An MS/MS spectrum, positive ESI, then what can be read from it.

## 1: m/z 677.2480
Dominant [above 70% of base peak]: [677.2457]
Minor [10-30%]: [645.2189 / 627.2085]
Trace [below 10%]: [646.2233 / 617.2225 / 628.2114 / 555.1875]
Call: Neutral losses: CH4O to 645.2189. Formula candidates: C33H41O15+ (score 0.14, explains 91%). Retention 1.6 min.

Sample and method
Source: Thapsia garganica
Preparation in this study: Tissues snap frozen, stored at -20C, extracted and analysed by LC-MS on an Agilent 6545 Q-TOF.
Title: Thapsia Chemical Defense
MassIVE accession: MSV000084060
